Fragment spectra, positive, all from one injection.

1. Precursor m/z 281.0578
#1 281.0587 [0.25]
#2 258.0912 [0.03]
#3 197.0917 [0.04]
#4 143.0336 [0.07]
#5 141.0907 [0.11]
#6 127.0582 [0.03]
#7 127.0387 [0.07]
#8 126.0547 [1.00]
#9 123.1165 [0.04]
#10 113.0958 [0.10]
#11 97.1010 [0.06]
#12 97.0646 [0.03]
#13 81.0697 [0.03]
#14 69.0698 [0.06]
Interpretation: Low-mass fragments fit 143.0336 C6H7O4+, 127.0387 C6H7O3+, 126.0547 C6H8NO2+, 69.0698 C5H9+. Tentative formulas, best first: C12H13N2O4S+ 0.25. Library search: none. Eluted at 3.2 min.

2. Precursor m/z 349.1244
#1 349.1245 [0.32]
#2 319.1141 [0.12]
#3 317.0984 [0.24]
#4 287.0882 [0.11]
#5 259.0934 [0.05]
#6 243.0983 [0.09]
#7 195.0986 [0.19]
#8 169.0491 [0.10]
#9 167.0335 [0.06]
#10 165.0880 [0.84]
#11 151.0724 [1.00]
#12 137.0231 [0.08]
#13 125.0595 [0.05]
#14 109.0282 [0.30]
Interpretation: Neutral losses: CH2O to 319.1141, CH4O to 317.0984. Low-mass fragments fit 169.0491 C8H9O4+, 109.0282 C6H5O2+. No formula scored well. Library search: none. Eluted at 3.3 min.

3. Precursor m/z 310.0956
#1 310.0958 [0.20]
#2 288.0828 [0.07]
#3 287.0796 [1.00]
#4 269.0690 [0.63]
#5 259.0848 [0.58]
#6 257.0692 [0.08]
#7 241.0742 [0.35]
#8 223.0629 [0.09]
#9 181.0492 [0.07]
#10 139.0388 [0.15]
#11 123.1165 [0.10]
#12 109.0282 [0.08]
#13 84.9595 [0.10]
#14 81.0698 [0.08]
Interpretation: Low-mass fragments fit 139.0388 C7H7O3+, 123.1165 C9H15+, 109.0282 C6H5O2+, 81.0698 C6H9+. No formula scored well. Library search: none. Eluted at 3.3 min.

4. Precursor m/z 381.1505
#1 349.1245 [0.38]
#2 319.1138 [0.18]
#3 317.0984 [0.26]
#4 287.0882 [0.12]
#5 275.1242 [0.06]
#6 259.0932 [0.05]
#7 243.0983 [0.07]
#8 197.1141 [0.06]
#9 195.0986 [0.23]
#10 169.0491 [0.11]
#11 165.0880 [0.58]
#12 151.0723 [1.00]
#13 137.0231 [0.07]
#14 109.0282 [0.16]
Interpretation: Neutral losses: CH4O to 349.1245. Low-mass fragments fit 169.0491 C8H9O4+, 109.0282 C6H5O2+. Tentative formulas, best first: C17H26NaO8+ 0.08. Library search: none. Eluted at 3.3 min.

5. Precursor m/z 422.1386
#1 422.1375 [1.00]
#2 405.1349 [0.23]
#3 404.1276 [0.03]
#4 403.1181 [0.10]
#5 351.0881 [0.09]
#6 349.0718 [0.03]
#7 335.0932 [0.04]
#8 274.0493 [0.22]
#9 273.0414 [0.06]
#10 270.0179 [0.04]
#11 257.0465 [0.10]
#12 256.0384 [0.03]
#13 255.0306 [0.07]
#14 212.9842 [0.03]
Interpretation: Likely iron adduct ion: FeC17H33NO5Cl+. Confidence 0.76. Eluted at 3.3 min.

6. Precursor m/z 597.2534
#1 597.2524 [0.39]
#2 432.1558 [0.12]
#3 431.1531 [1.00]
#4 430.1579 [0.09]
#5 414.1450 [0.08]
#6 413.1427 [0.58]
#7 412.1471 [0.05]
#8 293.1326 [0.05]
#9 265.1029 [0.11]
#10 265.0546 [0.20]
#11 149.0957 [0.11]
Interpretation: Low-mass fragments fit 149.0957 C10H13O+. No formula scored well. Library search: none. Eluted at 3.3 min.

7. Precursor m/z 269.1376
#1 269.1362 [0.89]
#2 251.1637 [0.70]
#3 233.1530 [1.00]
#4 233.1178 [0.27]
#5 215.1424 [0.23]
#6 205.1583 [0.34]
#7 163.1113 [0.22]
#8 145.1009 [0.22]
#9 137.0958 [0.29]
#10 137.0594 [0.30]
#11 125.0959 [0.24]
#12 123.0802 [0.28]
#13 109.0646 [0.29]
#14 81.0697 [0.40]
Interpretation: Neutral losses: 2 H2O to 233.1178, C5H8O4 to 137.0958, C6H10O4 to 123.0802. Low-mass fragments fit 163.1113 C11H15O+, 145.1009 C11H13+, 137.0958 C9H13O+, 137.0594 C8H9O2+, 125.0959 C8H13O+, 123.0802 C8H11O+, 109.0646 C7H9O+, 81.0697 C6H9+. No formula scored well. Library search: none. Eluted at 3.3 min.

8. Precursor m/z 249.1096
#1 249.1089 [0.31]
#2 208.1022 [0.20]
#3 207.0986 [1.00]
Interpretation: C12H18NaO4+; most likely C12H18O4 as [M+Na]+. No structure assigned. Another ion of the same compound would help confirm this. Confidence 0.84. Eluted at 3.3 min.
Peak formulas, by exact mass: m/z 207.0986 C10H16NaO3+ (loss of C2H2O) | m/z 249.1089 C12H18NaO4+ precursor

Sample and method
Species: Alternaria
Mass spectrometer: Q Exactive
Preparation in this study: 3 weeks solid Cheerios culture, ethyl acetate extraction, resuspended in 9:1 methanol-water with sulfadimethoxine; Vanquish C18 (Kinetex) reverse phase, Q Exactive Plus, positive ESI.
This injection: material: fungal culture extract; method: C18 reverse phase, positive ESI, Q Exactive; time: 3 weeks; extract: ethyl acetate
Title: Chemical and Genetic Fungal Diversity
Tags: LCMS, ALTERNARIA
Accession: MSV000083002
